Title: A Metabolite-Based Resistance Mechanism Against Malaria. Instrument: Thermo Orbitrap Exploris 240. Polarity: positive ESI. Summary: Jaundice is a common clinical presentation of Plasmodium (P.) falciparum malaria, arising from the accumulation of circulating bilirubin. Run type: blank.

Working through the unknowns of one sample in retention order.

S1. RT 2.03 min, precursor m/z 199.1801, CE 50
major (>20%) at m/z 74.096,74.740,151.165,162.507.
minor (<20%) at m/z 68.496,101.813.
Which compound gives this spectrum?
Ion formula C11H23N2O+; adduct and structure open. A better scan would help confirm this. Much of the strong signal is not assigned to this ion.

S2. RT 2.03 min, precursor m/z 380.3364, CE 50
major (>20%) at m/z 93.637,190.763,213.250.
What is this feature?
Ion formula probably C20H46NO5+. A better scan would help confirm this. Much of the strong signal is not assigned to this ion.

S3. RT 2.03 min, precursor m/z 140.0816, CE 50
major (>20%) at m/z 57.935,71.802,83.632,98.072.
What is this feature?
Ion formula C6H10N3O+; adduct and structure open. A better scan would help confirm this. Much of the strong signal is not assigned to this ion.

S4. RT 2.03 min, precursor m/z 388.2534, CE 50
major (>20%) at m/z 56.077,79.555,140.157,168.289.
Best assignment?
Ion formula probably C16H38NO9+. A better scan would help confirm this. Much of the strong signal is not assigned to this ion.

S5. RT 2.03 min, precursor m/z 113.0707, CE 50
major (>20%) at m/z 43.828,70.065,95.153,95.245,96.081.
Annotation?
Likely formula C5H8N2O ([M+H]+, ion C5H9N2O+). The spectrum may be mixed.

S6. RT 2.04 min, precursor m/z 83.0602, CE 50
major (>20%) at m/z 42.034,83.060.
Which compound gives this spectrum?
Ion formula C4H7N2+; adduct and structure open. A better scan would help confirm this.
Fragment ions: m/z 42.034 C2H4N+ (C2H3N lost); m/z 83.060 precursor

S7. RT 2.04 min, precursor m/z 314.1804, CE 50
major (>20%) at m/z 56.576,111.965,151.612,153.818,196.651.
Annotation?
Ion formula probably C12H28NO8+. A better scan would help confirm this. Much of the strong signal is not assigned to this ion.

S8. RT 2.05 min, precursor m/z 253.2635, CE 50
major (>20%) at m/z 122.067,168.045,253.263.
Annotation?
Ion formula probably C16H33N2+. A better scan would help confirm this.

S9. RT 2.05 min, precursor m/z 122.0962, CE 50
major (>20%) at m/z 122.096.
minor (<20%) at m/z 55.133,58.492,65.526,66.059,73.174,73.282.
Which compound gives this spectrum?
Ion formula probably C8H12N+. A better scan would help confirm this.

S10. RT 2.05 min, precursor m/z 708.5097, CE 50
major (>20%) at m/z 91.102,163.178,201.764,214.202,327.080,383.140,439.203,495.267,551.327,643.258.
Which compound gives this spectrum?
Formula candidates: C44H71NO4P+ (score 0.23, explains 61%).

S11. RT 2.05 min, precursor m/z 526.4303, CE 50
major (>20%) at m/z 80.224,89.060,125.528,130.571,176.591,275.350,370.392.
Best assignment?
Ion formula probably C27H60NO8+. A better scan would help confirm this. Much of the strong signal is not assigned to this ion.

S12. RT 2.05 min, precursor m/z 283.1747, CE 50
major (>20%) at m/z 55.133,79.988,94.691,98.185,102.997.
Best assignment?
Ion formula probably C12H27O7+. A better scan would help confirm this. Much of the strong signal is not assigned to this ion.

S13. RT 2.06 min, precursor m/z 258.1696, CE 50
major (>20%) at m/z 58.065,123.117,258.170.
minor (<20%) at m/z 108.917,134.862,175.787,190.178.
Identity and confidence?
Ion formula probably C13H24NO4+.
Fragment ions: m/z 58.065 C3H8N+; m/z 123.117 C9H15+; m/z 258.170 precursor

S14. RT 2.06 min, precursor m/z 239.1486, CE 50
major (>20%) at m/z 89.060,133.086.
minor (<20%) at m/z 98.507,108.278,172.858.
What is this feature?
Ion formula C10H23O6+; adduct and structure open.
Ranked candidates for C10H22O6 [M+H]+: 0.31 pentaethylene glycol, OCCOCCOCCOCCOCCO; 0.69 something else
Fragment ions: m/z 89.060 C4H9O2+; m/z 133.086 C6H13O3+

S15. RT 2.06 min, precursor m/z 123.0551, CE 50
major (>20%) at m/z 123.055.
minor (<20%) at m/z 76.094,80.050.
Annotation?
Ion formula C6H7N2O+; adduct and structure open. A better scan would help confirm this.
Ranked candidates for C6H6N2O [M+H]+: 0.29 Nicotinamide, NC(=O)c1cccnc1; 0.10 Isonicotinamide, NC(=O)c1ccncc1; 0.08 4H-pyrrolo[1,2-e][1,2,5]oxadiazine, C1=NOc2cccn2C1; 0.53 something else
Fragment ions: m/z 80.050 C5H6N+ (HNCO lost); m/z 123.055 precursor

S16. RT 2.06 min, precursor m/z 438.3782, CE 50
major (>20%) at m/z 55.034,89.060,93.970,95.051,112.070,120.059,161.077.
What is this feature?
Ion formula probably C23H52NO6+. A better scan would help confirm this. Much of the strong signal is not assigned to this ion.

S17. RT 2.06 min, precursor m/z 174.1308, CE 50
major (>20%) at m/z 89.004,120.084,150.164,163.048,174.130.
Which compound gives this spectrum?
Ion formula probably C9H20NS+. A better scan would help confirm this. Much of the strong signal is not assigned to this ion.

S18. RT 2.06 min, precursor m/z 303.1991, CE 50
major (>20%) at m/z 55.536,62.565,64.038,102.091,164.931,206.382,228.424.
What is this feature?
Ion formula C15H28NO5+; adduct and structure open. What was isolated is the M+1 isotope of that ion.

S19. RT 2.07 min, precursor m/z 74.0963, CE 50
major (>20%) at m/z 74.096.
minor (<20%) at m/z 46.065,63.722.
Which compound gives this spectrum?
Ion formula C4H12N+; adduct and structure open. Likely class: Organonitrogen compounds. A better scan would help confirm this.
Fragment ions: m/z 46.065 C2H8N+ (C2H4 lost); m/z 74.096 precursor
